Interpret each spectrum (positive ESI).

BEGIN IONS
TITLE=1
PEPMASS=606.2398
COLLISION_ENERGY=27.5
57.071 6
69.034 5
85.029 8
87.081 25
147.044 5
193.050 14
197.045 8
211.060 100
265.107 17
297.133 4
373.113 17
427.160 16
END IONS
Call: Tentative composition C26H40NO15+. Estimated probability 0.76.
Peak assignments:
- 427.160: C20H27O10+
- 373.113: C16H21O10+
- 297.133: C15H21O6+
- 265.107: C14H17O5+
- 211.060: C10H11O5+
- 197.045: C9H9O5+
- 193.050: C10H9O4+
- 147.044: C9H7O2+
- 87.081: C5H11O+
- 85.029: C4H5O2+
- 69.034: C4H5O+
- 57.071: C4H9+

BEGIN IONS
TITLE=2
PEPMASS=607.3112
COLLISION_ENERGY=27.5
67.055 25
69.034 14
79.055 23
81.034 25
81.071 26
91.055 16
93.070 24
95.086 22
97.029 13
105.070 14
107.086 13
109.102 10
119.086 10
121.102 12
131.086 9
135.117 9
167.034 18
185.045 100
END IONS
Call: Ion C32H47O11+, likely [M+H]+ of C32H46O11; structure open. Estimated probability 0.82.
Peak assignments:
- 185.045: C8H9O5+
- 167.034: C8H7O4+
- 135.117: C10H15+
- 131.086: C10H11+
- 121.102: C9H13+
- 119.086: C9H11+
- 109.102: C8H13+
- 107.086: C8H11+
- 105.070: C8H9+
- 97.029: C5H5O2+
- 95.086: C7H11+
- 93.070: C7H9+
- 91.055: C7H7+
- 81.071: C6H9+
- 81.034: C5H5O+
- 79.055: C6H7+
- 69.034: C4H5O+
- 67.055: C5H7+

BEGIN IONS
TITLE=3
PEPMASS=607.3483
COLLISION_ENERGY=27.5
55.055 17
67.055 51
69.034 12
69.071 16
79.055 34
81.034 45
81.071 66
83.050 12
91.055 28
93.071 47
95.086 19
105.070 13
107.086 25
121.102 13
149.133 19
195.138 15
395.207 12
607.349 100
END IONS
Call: Tentative composition C33H51O10+. Estimated probability 0.78.
Peak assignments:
- 607.349: C33H51O10+ (precursor)
- 395.207: C21H31O7+
- 195.138: C12H19O2+
- 149.133: C11H17+
- 121.102: C9H13+
- 107.086: C8H11+
- 105.070: C8H9+
- 95.086: C7H11+
- 93.071: C7H9+
- 91.055: C7H7+
- 83.050: C5H7O+
- 81.071: C6H9+
- 81.034: C5H5O+
- 79.055: C6H7+
- 69.071: C5H9+
- 69.034: C4H5O+
- 67.055: C5H7+
- 55.055: C4H7+

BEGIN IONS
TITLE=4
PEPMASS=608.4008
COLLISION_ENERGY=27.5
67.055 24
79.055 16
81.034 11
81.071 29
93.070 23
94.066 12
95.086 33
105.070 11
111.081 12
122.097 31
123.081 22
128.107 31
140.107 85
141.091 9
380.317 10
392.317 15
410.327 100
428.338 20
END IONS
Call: Losses from the precursor: C6H12O6 to 428.338. Formula candidates: C30H58NO11+ 0.55. If C30H58NO11+: fragments: 428.338 C24H46NO5+, 410.327 C24H44NO4+, 380.317 C23H42NO3+, 141.091 C8H13O2+, 123.081 C8H11O+, 111.081 C7H11O+, 105.070 C8H9+, 95.086 C7H11+, 93.070 C7H9+, 81.071 C6H9+, 81.034 C5H5O+, 79.055 C6H7+, 67.055 C5H7+.

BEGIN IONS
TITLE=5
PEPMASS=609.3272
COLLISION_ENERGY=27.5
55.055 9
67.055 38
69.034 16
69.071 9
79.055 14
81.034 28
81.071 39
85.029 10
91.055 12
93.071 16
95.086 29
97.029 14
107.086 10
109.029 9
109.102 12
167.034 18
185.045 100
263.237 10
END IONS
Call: Ion C32H49O11+, likely [M+H]+ of C32H48O11; structure open. Estimated probability 0.72.
Peak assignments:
- 263.237: C18H31O+
- 185.045: C8H9O5+
- 167.034: C8H7O4+
- 109.102: C8H13+
- 109.029: C6H5O2+
- 107.086: C8H11+
- 97.029: C5H5O2+
- 95.086: C7H11+
- 93.071: C7H9+
- 91.055: C7H7+
- 85.029: C4H5O2+
- 81.071: C6H9+
- 81.034: C5H5O+
- 79.055: C6H7+
- 69.071: C5H9+
- 69.034: C4H5O+
- 67.055: C5H7+
- 55.055: C4H7+

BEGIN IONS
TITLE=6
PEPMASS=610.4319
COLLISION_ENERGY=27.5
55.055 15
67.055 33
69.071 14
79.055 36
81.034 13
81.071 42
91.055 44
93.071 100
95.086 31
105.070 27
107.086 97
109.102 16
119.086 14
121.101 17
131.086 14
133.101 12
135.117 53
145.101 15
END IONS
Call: Ion C34H60NO8+, likely [M+NH4]+ of C34H56O8; structure open. Estimated probability 0.87.
Peak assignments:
- 145.101: C11H13+
- 135.117: C10H15+
- 133.101: C10H13+
- 131.086: C10H11+
- 121.101: C9H13+
- 119.086: C9H11+
- 109.102: C8H13+
- 107.086: C8H11+
- 105.070: C8H9+
- 95.086: C7H11+
- 93.071: C7H9+
- 91.055: C7H7+
- 81.071: C6H9+
- 81.034: C5H5O+
- 79.055: C6H7+
- 69.071: C5H9+
- 67.055: C5H7+
- 55.055: C4H7+

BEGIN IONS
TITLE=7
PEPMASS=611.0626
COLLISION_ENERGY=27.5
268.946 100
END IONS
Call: Reads as inorganic or metal-containing ion. Estimated probability 0.80.

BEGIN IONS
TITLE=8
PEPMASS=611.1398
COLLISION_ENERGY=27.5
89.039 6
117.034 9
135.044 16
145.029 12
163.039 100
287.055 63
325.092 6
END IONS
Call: [M+H]+ of C30H26O14; a weak lead is 6''-O-Caffeoylastragalin, O=C(C=Cc1ccc(O)c(O)c1)OCC1OC(Oc2c(-c3ccc(O)cc3)oc3cc(O)cc(O)c3c2=O)C(O)C(O)C1O or something close to it. Estimated probability 0.52.
Peak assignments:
- 325.092: C15H17O8+
- 287.055: C15H11O6+
- 163.039: C9H7O3+
- 145.029: C9H5O2+
- 135.044: C8H7O2+
- 117.034: C8H5O+
- 89.039: C7H5+
Structure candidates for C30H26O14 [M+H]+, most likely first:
- 6''-O-Caffeoylastragalin, O=C(C=Cc1ccc(O)c(O)c1)OCC1OC(Oc2c(-c3ccc(O)cc3)oc3cc(O)cc(O)c3c2=O)C(O)C(O)C1O 0.34
- O=C(C=Cc1ccc(O)c(O)c1)OCC1OC(Oc2cc3c(O)cc(=O)cc-3oc2-c2ccc(O)c(O)c2)C(O)C(O)C1O 0.05
- something else 0.61

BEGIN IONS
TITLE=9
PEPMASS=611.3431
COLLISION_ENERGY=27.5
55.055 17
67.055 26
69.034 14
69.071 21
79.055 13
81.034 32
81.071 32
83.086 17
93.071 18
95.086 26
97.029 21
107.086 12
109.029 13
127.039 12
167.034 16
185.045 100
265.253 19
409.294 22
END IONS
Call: Tentative composition C32H51O11+. Estimated probability 0.59.
Peak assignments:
- 409.294: C24H41O5+
- 265.253: C18H33O+
- 185.045: C8H9O5+
- 167.034: C8H7O4+
- 127.039: C6H7O3+
- 109.029: C6H5O2+
- 107.086: C8H11+
- 97.029: C5H5O2+
- 95.086: C7H11+
- 93.071: C7H9+
- 83.086: C6H11+
- 81.071: C6H9+
- 81.034: C5H5O+
- 79.055: C6H7+
- 69.071: C5H9+
- 69.034: C4H5O+
- 67.055: C5H7+
- 55.055: C4H7+

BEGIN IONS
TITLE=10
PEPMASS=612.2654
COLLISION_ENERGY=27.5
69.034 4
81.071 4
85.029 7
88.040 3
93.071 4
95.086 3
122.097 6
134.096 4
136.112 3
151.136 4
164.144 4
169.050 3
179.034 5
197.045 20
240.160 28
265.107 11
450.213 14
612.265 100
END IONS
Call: Tentative composition C29H42NO13+. Estimated probability 0.67.
Peak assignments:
- 612.265: C29H42NO13+ (precursor)
- 450.213: C23H32NO8+
- 265.107: C14H17O5+
- 240.160: C13H22NO3+
- 197.045: C9H9O5+
- 179.034: C9H7O4+
- 169.050: C8H9O4+
- 164.144: C11H18N+
- 136.112: C9H14N+
- 134.096: C9H12N+
- 122.097: C8H12N+
- 95.086: C7H11+
- 93.071: C7H9+
- 88.040: C3H6NO2+
- 85.029: C4H5O2+
- 81.071: C6H9+
- 69.034: C4H5O+

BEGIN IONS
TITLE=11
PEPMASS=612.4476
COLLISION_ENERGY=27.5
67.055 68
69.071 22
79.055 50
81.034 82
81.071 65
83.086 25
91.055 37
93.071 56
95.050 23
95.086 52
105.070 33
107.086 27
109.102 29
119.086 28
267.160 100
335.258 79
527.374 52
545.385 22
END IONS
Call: Ion C34H62NO8+, likely [M+NH4]+ of C34H58O8; structure open. Estimated probability 0.81.
Peak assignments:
- 545.385: C33H53O6+
- 527.374: C33H51O5+
- 335.258: C21H35O3+
- 267.160: C15H23O4+
- 119.086: C9H11+
- 109.102: C8H13+
- 107.086: C8H11+
- 105.070: C8H9+
- 95.086: C7H11+
- 95.050: C6H7O+
- 93.071: C7H9+
- 91.055: C7H7+
- 83.086: C6H11+
- 81.071: C6H9+
- 81.034: C5H5O+
- 79.055: C6H7+
- 69.071: C5H9+
- 67.055: C5H7+

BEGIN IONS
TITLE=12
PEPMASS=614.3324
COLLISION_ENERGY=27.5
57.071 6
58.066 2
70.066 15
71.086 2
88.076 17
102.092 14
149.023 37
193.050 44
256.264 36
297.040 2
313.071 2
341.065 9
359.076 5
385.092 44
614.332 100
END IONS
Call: Formula candidates: C34H48NO9+ 0.61. If C34H48NO9+: peaks explained: 385.092 C20H17O8+, 359.076 C18H15O8+, 341.065 C18H13O7+, 313.071 C17H13O6+, 297.040 C16H9O6+, 256.264 C16H34NO+, 193.050 C10H9O4+, 149.023 C8H5O3+, 71.086 C5H11+, 57.071 C4H9+.

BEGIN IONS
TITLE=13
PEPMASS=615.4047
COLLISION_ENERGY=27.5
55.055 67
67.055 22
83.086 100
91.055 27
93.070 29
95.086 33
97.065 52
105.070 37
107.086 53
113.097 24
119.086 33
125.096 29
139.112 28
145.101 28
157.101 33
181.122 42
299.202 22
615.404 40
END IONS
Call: Tentative composition C40H55O5+. Estimated probability 0.63.
Peak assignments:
- 615.404: C40H55O5+ (precursor)
- 299.202: C20H27O2+
- 181.122: C11H17O2+
- 157.101: C12H13+
- 145.101: C11H13+
- 139.112: C9H15O+
- 125.096: C8H13O+
- 119.086: C9H11+
- 113.097: C7H13O+
- 107.086: C8H11+
- 105.070: C8H9+
- 97.065: C6H9O+
- 95.086: C7H11+
- 93.070: C7H9+
- 91.055: C7H7+
- 83.086: C6H11+
- 67.055: C5H7+
- 55.055: C4H7+

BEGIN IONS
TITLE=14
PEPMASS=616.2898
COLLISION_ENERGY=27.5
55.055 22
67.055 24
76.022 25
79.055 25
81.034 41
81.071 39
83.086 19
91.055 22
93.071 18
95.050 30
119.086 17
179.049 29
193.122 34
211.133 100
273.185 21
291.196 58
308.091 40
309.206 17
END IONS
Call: Fragments with one fitting formula: 119.086 C9H11+, 95.050 C6H7O+, 93.071 C7H9+, 91.055 C7H7+, 83.086 C6H11+, 81.071 C6H9+, 81.034 C5H5O+, 79.055 C6H7+. Formula candidates: C36H42NO8+ 0.21.

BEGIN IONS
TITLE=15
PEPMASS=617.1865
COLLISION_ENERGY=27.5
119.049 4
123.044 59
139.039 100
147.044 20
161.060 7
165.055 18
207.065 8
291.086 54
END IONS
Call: Tentative composition C30H33O14+. Estimated probability 0.83.
Peak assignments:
- 291.086: C15H15O6+
- 207.065: C11H11O4+
- 165.055: C9H9O3+
- 161.060: C10H9O2+
- 147.044: C9H7O2+
- 139.039: C7H7O3+
- 123.044: C7H7O2+
- 119.049: C8H7O+

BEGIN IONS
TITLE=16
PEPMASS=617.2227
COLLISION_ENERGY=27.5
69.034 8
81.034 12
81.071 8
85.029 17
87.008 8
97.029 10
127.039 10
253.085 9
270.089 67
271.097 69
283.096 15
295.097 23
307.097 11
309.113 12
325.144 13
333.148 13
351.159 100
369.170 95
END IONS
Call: Ion C31H37O13+, likely [M+H]+ of C31H36O13; structure open. Class: Isoflavonoids. Estimated probability 0.83.
Peak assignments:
- 369.170: C22H25O5+
- 351.159: C22H23O4+
- 333.148: C22H21O3+
- 325.144: C20H21O4+
- 309.113: C19H17O4+
- 307.097: C19H15O4+
- 295.097: C18H15O4+
- 283.096: C17H15O4+
- 271.097: C16H15O4+
- 270.089: C16H14O4+•
- 253.085: C16H13O3+
- 127.039: C6H7O3+
- 97.029: C5H5O2+
- 87.008: C3H3O3+
- 85.029: C4H5O2+
- 81.071: C6H9+
- 81.034: C5H5O+
- 69.034: C4H5O+
Structure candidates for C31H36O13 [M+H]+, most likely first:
- COc1ccc2c(c1OC)OC1c3ccc(OC4OC(COC(=O)CC(=O)O)C(O)C(O)C4O)cc3OC3(CCCCC3)C21 0.38
- something else 0.62

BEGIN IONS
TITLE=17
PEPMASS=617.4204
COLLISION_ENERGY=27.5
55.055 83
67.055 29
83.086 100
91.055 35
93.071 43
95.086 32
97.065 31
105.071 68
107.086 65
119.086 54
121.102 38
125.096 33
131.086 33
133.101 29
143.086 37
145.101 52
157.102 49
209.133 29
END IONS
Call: Tentative composition C40H57O5+. Class: Prenol lipids. Estimated probability 0.81.
Peak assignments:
- 209.133: C16H17+
- 157.102: C12H13+
- 145.101: C11H13+
- 143.086: C11H11+
- 133.101: C10H13+
- 131.086: C10H11+
- 125.096: C8H13O+
- 121.102: C9H13+
- 119.086: C9H11+
- 107.086: C8H11+
- 105.071: C8H9+
- 97.065: C6H9O+
- 95.086: C7H11+
- 93.071: C7H9+
- 91.055: C7H7+
- 83.086: C6H11+
- 67.055: C5H7+
- 55.055: C4H7+

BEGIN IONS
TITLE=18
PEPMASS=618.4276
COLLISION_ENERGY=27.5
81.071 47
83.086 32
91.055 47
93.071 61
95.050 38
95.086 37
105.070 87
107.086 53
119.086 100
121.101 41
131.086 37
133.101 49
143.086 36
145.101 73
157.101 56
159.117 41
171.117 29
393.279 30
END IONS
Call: Fragments with one fitting formula: 171.117 C13H15+, 159.117 C12H15+, 157.101 C12H13+, 145.101 C11H13+, 143.086 C11H11+, 133.101 C10H13+, 131.086 C10H11+, 121.101 C9H13+, 119.086 C9H11+, 107.086 C8H11+, 105.070 C8H9+, 95.086 C7H11+, 95.050 C6H7O+, 93.071 C7H9+, 91.055 C7H7+, 83.086 C6H11+, 81.071 C6H9+. Formula candidates: C36H61NO5P+ 0.15.

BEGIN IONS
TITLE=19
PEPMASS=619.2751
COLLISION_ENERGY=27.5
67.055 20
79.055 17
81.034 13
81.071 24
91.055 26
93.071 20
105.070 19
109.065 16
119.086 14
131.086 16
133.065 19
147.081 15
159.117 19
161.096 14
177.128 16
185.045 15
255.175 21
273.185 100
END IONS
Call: Tentative composition C32H43O12+. Estimated probability 0.59.
Peak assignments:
- 273.185: C18H25O2+
- 255.175: C18H23O+
- 185.045: C8H9O5+
- 177.128: C12H17O+
- 161.096: C11H13O+
- 159.117: C12H15+
- 147.081: C10H11O+
- 133.065: C9H9O+
- 131.086: C10H11+
- 119.086: C9H11+
- 109.065: C7H9O+
- 105.070: C8H9+
- 93.071: C7H9+
- 91.055: C7H7+
- 81.071: C6H9+
- 81.034: C5H5O+
- 79.055: C6H7+
- 67.055: C5H7+

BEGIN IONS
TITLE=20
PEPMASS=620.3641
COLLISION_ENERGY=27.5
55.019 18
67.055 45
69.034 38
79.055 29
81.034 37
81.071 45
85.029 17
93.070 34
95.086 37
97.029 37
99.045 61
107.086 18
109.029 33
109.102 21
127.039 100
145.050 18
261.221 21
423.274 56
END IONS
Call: [M+NH4]+ of C30H50O12; a weak lead is CCC=CCC=CCC=CCCCCCCCC(=O)OCC1OC(CO)(OC2OC(CO)C(O)C(O)C2O)C(O)C1O or something close to it. Estimated probability 0.51.
Peak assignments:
- 423.274: C24H39O6+
- 261.221: C18H29O+
- 145.050: C6H9O4+
- 127.039: C6H7O3+
- 109.102: C8H13+
- 109.029: C6H5O2+
- 107.086: C8H11+
- 99.045: C5H7O2+
- 97.029: C5H5O2+
- 95.086: C7H11+
- 93.070: C7H9+
- 85.029: C4H5O2+
- 81.071: C6H9+
- 81.034: C5H5O+
- 79.055: C6H7+
- 69.034: C4H5O+
- 67.055: C5H7+
- 55.019: C3H3O+
Structure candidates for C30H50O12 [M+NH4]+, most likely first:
- CCC=CCC=CCC=CCCCCCCCC(=O)OCC1OC(CO)(OC2OC(CO)C(O)C(O)C2O)C(O)C1O 0.08
- CCC=CCC=CCC=CCCCCCCCC(=O)OCC1OC(OC2(CO)OC(CO)C(O)C2O)C(O)C(O)C1O 0.07
- CCC=CCC=CCC=CCCCCCCCC(=O)OCC1(OC2OC(CO)C(O)C(O)C2O)OC(CO)C(O)C1O 0.07
- something else 0.78

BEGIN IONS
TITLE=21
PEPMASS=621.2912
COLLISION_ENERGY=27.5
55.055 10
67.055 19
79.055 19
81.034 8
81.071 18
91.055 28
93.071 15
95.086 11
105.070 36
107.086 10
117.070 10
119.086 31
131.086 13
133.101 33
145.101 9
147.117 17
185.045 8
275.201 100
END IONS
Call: Tentative composition C32H45O12+. Estimated probability 0.63.
Peak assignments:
- 275.201: C18H27O2+
- 185.045: C8H9O5+
- 147.117: C11H15+
- 145.101: C11H13+
- 133.101: C10H13+
- 131.086: C10H11+
- 119.086: C9H11+
- 117.070: C9H9+
- 107.086: C8H11+
- 105.070: C8H9+
- 95.086: C7H11+
- 93.071: C7H9+
- 91.055: C7H7+
- 81.071: C6H9+
- 81.034: C5H5O+
- 79.055: C6H7+
- 67.055: C5H7+
- 55.055: C4H7+

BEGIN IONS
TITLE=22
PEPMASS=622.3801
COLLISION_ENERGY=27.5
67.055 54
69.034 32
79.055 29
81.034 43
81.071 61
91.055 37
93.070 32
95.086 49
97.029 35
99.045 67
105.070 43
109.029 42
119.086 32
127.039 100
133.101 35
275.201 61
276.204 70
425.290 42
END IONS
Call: [M+NH4]+ of C30H52O12; a weak lead is CCCCCC=CCC=CCCCCCCCC(=O)OCC1OC(OC2OC(CO)C(O)C(O)C2O)C(O)C(O)C1O or something close to it. Estimated probability 0.52.
Peak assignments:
- 425.290: C24H41O6+
- 275.201: C18H27O2+
- 133.101: C10H13+
- 127.039: C6H7O3+
- 119.086: C9H11+
- 109.029: C6H5O2+
- 105.070: C8H9+
- 99.045: C5H7O2+
- 97.029: C5H5O2+
- 95.086: C7H11+
- 93.070: C7H9+
- 91.055: C7H7+
- 81.071: C6H9+
- 81.034: C5H5O+
- 79.055: C6H7+
- 69.034: C4H5O+
- 67.055: C5H7+
Structure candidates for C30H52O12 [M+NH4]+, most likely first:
- CCCCCC=CCC=CCCCCCCCC(=O)OCC1(OC2OC(CO)C(O)C(O)C2O)OC(CO)C(O)C1O 0.06
- CCCCCC=CCC=CCCCCCCCC(=O)OCC1OC(OC2(CO)OC(CO)C(O)C2O)C(O)C(O)C1O 0.06
- CCCCCC=CCC=CCCCCCCCC(=O)OCC1OC(CO)(OC2OC(CO)C(O)C(O)C2O)C(O)C1O 0.03
- CCCCCC=CCC=CCCCCCCCC(=O)OCC1OC(OC2OC(CO)C(O)C(O)C2O)C(O)C(O)C1O 0.03
- something else 0.82

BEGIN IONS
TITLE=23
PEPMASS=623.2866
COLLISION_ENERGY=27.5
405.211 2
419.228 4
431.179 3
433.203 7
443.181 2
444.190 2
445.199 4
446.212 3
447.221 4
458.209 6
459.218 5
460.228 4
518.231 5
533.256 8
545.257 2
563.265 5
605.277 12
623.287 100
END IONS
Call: Tentative composition C36H39N4O6+. Estimated probability 0.63.
Peak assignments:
- 623.287: C36H39N4O6+ (precursor)
- 605.277: C36H37N4O5+
- 563.265: C34H35N4O4+
- 545.257: C34H33N4O3+
- 533.256: C33H33N4O3+
- 460.228: C32H30NO2+
- 458.209: C27H28N3O4+
- 447.221: C31H29NO2+•
- 446.212: C31H28NO2+
- 445.199: C26H27N3O4+•
- 431.179: C34H23+
- 419.228: C21H31N4O5+

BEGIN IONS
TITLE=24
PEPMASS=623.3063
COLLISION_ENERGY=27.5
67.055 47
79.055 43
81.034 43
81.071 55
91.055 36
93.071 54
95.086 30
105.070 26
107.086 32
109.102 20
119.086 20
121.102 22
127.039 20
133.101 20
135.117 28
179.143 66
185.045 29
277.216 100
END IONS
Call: Tentative composition C32H47O12+. Estimated probability 0.59.
Peak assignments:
- 277.216: C18H29O2+
- 185.045: C8H9O5+
- 179.143: C12H19O+
- 135.117: C10H15+
- 133.101: C10H13+
- 127.039: C6H7O3+
- 121.102: C9H13+
- 119.086: C9H11+
- 109.102: C8H13+
- 107.086: C8H11+
- 105.070: C8H9+
- 95.086: C7H11+
- 93.071: C7H9+
- 91.055: C7H7+
- 81.071: C6H9+
- 81.034: C5H5O+
- 79.055: C6H7+
- 67.055: C5H7+

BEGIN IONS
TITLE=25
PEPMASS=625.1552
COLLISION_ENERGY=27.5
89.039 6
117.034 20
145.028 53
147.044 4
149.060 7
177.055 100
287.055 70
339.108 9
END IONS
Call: [M+H]+ of C31H28O14; a weak lead is COc1cc(C=CC(=O)OCC2OC(Oc3cc(O)c4c(=O)cc(-c5ccc(O)c(O)c5)oc4c3)C(O)C(O)C2O)ccc1O or something close to it. Class: Flavonoids. Estimated probability 0.52.
Peak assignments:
- 339.108: C16H19O8+
- 287.055: C15H11O6+
- 177.055: C10H9O3+
- 149.060: C9H9O2+
- 147.044: C9H7O2+
- 145.028: C9H5O2+
- 117.034: C8H5O+
- 89.039: C7H5+
Structure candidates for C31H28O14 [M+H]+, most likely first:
- COc1cc(C=CC(=O)OCC2OC(Oc3cc(O)c4c(=O)cc(-c5ccc(O)c(O)c5)oc4c3)C(O)C(O)C2O)ccc1O 0.11
- something else 0.89

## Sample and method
Source given for the study: Pleuropterus multiflorus
MS platform: Q Exactive
Title: Reference metabolome of Pleuropterus multiflorus, several tissues, redundant spectra removed
